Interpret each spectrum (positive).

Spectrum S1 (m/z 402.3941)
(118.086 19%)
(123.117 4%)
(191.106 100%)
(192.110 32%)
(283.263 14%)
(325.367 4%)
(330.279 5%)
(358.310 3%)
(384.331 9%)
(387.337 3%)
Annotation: Tentative composition C24H52NO3+. A better scan would help confirm this. RT 2387 s.

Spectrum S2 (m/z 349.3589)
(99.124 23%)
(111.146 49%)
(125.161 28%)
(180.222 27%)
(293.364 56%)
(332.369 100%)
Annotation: Tentative composition C23H45N2+. A better scan would help confirm this. Much of the strong signal is not assigned to this ion. RT 2391 s.

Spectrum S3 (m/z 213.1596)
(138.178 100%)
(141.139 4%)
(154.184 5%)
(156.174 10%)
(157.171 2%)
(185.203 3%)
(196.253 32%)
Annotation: Ion formula C11H21N2O2+; adduct and structure open. A better scan would help confirm this. Much of the strong signal is not assigned to this ion. RT 2392 s.

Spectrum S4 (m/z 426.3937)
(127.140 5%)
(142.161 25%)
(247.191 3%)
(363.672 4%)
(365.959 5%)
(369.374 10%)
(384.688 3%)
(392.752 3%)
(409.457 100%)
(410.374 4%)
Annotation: Ion formula C26H52NO3+; adduct and structure open. A better scan would help confirm this. Much of the strong signal is not assigned to this ion. RT 2398 s.

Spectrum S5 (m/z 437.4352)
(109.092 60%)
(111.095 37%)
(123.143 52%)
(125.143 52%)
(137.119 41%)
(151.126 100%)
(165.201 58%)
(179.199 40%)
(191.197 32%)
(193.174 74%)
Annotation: Ion formula C29H57O2+; adduct and structure open. A better scan would help confirm this. Much of the strong signal is not assigned to this ion. RT 2402 s.

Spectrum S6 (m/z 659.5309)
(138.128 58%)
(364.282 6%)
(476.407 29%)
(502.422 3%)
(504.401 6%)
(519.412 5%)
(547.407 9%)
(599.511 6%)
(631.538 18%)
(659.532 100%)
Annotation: Reads as inorganic or metal-containing ion. A better scan would help confirm this. RT 2407 s.

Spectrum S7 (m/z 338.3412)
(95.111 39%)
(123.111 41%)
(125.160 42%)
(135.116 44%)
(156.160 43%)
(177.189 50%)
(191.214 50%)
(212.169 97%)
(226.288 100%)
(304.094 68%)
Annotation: Ion formula C22H44NO+; adduct and structure open. A better scan would help confirm this. Much of the strong signal is not assigned to this ion. RT 2411 s.

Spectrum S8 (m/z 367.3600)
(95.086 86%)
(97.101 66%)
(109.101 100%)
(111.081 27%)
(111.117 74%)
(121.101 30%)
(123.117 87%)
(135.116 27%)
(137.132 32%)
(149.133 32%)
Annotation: Small ions: 149.133 C11H17+, 137.132 C10H17+, 135.116 C10H15+, 123.117 C9H15+, 121.101 C9H13+, 111.117 C8H15+, 109.101 C8H13+, 97.101 C7H13+, 95.086 C7H11+. RT 2413 s.

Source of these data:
Source: Homo sapiens
Acquired on: LTQ Orbitrap Velos
Material: primary human airway epithelial cells
Method: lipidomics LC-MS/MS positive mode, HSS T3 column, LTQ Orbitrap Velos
Treatment: icMERS-CoV infection
Time: 24 h
Title: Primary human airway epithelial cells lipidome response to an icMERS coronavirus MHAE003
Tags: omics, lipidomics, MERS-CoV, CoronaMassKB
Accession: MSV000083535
